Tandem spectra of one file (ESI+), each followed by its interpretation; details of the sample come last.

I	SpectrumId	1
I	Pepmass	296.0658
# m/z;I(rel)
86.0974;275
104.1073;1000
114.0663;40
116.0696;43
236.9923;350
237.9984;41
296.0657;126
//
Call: Neutral losses: C3H9N to 236.9923. Fragment formulas: 236.9923 C5H11KO6P+, 116.0696 C5H10NO2+, 104.1073 C5H14NO+, 86.0974 C5H12N+. Likely Glycero-3-phosphocholine, C[N+](C)(C)CCOP(=O)([O-])OCC(O)CO (C8H20NO6P, [M+K]+). Confidence 0.87. Retention 14 s.
Possible structures for C8H20NO6P [M+K]+ (probability): Glycero-3-phosphocholine, C[N+](C)(C)CCOP(=O)([O-])OCC(O)CO: 0.87; not listed: 0.13

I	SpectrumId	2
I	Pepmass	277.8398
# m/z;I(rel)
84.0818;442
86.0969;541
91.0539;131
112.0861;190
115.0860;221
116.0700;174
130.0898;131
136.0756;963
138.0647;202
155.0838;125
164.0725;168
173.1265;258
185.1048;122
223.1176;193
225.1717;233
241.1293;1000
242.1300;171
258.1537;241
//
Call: Not annotated. Retention 43 s.

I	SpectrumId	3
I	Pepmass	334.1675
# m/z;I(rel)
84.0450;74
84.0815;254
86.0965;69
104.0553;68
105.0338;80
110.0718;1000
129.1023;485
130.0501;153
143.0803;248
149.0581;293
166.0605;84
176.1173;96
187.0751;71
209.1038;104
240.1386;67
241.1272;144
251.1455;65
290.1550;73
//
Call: By mass alone: 86.0965 C5H12N+, 84.0815 C5H10N+, 84.0450 C4H6NO+. Retention 43 s.

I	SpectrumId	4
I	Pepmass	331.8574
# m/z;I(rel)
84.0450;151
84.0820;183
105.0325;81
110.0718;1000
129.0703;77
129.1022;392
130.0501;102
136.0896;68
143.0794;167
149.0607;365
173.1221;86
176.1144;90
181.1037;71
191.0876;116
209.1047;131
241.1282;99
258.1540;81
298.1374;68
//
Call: By mass alone: 84.0820 C5H10N+, 84.0450 C4H6NO+. Retention 47 s.

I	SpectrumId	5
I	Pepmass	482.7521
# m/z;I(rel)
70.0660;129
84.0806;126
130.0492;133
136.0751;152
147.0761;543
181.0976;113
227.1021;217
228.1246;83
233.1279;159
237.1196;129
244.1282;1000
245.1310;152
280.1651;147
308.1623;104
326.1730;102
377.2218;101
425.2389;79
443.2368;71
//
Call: By mass alone: 84.0806 C5H10N+, 70.0660 C4H8N+. Retention 172 s.

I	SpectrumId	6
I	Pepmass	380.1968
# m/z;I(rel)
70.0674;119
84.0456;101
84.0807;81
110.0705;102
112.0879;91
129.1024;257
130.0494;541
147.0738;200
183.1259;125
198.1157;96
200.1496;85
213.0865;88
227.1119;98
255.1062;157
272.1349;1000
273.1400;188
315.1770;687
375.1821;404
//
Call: By mass alone: 84.0807 C5H10N+, 84.0456 C4H6NO+. Retention 173 s.

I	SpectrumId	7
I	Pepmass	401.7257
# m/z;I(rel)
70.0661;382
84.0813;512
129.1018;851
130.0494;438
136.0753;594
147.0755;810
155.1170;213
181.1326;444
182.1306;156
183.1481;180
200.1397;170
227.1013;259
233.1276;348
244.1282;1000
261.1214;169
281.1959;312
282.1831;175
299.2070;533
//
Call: By mass alone: 147.0755 C5H11N2O3+, 84.0813 C5H10N+, 70.0661 C4H8N+. Retention 174 s.

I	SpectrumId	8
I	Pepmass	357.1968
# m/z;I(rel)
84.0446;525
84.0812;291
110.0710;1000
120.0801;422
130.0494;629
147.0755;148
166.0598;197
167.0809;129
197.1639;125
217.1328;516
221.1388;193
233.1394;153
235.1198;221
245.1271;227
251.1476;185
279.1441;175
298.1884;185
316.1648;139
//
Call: By mass alone: 147.0755 C5H11N2O3+, 84.0812 C5H10N+. Retention 177 s.

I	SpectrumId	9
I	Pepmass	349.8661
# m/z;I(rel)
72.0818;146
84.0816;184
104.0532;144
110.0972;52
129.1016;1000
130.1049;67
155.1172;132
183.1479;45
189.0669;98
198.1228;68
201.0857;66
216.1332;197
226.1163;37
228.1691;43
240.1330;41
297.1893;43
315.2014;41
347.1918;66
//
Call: By mass alone: 110.0972 C7H12N+, 84.0816 C5H10N+, 72.0818 C4H10N+. Retention 177 s.

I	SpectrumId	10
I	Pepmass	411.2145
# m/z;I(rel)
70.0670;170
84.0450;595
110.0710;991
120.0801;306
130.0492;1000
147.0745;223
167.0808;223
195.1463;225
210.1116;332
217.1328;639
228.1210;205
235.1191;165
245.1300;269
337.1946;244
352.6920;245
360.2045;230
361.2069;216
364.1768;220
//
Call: By mass alone: 84.0450 C4H6NO+, 70.0670 C4H8N+. Retention 178 s.

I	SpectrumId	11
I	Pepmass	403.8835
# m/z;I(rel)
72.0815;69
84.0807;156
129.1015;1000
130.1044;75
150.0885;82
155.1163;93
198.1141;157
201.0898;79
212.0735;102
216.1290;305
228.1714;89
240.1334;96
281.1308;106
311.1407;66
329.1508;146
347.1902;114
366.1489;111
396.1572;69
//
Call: By mass alone: 84.0807 C5H10N+, 72.0815 C4H10N+. Retention 179 s.

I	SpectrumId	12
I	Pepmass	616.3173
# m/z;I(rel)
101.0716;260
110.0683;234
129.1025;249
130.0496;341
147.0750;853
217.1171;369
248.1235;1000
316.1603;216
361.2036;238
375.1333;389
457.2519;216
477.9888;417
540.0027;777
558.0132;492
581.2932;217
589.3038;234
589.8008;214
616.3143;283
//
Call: Neutral losses: HCN to 589.3038. By mass alone: 147.0750 C5H11N2O3+, 101.0716 C4H9N2O+. Retention 180 s.

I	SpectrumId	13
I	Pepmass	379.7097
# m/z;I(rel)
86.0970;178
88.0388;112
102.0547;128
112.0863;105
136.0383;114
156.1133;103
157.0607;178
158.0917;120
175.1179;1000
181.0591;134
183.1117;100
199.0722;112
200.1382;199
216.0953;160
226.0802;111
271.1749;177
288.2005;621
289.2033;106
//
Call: By mass alone: 102.0547 C4H8NO2+, 88.0388 C3H6NO2+, 86.0970 C5H12N+. Retention 180 s.

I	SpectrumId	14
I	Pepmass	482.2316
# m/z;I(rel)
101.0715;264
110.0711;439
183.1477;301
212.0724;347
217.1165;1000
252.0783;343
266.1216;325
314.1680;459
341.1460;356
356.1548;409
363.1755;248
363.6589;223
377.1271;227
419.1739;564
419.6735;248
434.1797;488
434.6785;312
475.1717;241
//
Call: By mass alone: 101.0715 C4H9N2O+. Retention 187 s.

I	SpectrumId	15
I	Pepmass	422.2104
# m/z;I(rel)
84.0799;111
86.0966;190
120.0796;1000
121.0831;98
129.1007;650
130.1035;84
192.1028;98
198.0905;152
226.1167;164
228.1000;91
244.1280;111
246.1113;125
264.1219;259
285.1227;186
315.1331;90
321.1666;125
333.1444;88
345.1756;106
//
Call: By mass alone: 86.0966 C5H12N+, 84.0799 C5H10N+. Retention 188 s.

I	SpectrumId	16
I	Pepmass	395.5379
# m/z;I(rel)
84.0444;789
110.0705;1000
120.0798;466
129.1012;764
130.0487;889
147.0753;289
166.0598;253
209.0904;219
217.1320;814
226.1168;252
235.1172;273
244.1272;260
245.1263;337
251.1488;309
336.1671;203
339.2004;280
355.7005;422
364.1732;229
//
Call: By mass alone: 147.0753 C5H11N2O3+. Retention 190 s.

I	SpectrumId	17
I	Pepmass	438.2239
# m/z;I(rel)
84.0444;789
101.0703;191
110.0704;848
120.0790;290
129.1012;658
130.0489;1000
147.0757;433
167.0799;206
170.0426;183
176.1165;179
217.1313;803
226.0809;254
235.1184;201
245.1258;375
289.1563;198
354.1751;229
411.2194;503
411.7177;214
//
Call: By mass alone: 101.0703 C4H9N2O+. Ranked ion formulas (unconfirmed): C21H32N3O7+ (83% of fragment height). Retention 190 s.

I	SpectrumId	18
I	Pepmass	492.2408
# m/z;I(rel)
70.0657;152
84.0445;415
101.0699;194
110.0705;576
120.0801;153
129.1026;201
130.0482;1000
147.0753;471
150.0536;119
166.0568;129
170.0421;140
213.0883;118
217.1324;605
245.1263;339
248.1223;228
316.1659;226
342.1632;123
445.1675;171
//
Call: Best ion formula, uncertain: C23H34N5O7+. This spectrum alone may not be enough to confirm it. Confidence 0.63. Retention 191 s.
Possible structures for C23H33N5O7 [M+H]+ (probability): CC(C)C(NC(=O)CN)C(=O)N1CC(O)CC1C(=O)NCC(=O)NC(Cc1ccccc1)C(=O)O (in silico): 0.10; not listed: 0.90

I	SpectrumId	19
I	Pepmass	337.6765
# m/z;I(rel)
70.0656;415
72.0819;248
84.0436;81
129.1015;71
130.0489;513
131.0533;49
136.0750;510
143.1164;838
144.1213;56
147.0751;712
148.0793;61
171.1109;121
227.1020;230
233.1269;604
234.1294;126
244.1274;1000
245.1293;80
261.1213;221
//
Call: By mass alone: 72.0819 C4H10N+, 70.0656 C4H8N+. Retention 192 s.

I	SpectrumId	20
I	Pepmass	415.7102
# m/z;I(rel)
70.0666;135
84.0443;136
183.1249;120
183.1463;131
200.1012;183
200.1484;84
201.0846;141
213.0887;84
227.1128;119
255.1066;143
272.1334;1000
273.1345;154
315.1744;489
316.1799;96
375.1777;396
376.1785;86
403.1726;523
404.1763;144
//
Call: By mass alone: 70.0666 C4H8N+. Retention 195 s.

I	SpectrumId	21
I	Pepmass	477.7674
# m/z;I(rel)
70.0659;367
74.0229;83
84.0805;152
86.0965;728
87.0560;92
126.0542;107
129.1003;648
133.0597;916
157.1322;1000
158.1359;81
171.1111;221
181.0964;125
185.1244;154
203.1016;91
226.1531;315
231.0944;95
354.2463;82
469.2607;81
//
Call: By mass alone: 87.0560 C3H7N2O+, 86.0965 C5H12N+, 84.0805 C5H10N+, 74.0229 C2H4NO2+, 70.0659 C4H8N+. Retention 198 s.

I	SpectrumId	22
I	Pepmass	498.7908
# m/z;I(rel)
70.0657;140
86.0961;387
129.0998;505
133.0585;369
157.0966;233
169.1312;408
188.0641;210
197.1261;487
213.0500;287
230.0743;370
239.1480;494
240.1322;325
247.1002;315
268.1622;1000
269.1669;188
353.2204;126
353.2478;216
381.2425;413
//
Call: By mass alone: 86.0961 C5H12N+, 70.0657 C4H8N+. Retention 200 s.

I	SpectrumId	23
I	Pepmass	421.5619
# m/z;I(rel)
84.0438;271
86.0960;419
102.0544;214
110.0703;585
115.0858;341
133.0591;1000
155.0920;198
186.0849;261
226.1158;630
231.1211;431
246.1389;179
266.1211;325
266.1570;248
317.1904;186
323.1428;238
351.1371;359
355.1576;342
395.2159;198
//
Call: By mass alone: 115.0858 C5H11N2O+, 102.0544 C4H8NO2+, 86.0960 C5H12N+. Retention 203 s.

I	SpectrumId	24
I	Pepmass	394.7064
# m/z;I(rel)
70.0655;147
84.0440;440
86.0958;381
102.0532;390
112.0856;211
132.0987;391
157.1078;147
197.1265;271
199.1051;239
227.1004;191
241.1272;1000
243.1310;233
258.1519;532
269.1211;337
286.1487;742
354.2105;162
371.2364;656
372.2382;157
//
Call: By mass alone: 86.0958 C5H12N+, 70.0655 C4H8N+. Retention 203 s.

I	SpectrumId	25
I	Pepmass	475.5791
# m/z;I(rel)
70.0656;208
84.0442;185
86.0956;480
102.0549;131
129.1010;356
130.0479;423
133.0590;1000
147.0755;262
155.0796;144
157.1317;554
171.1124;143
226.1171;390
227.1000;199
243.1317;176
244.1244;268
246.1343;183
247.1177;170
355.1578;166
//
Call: By mass alone: 102.0549 C4H8NO2+, 86.0956 C5H12N+, 70.0656 C4H8N+. Retention 204 s.

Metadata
Source given for the study: food fermentation metagenome
Instrument: maXis
Material: yogurt_cow
Method: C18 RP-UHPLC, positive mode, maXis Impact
Extract: ethanol
Food item: yogurt, plain, fat free
Study: GFOP - Food - Plate6 chocolate tea egg
Repository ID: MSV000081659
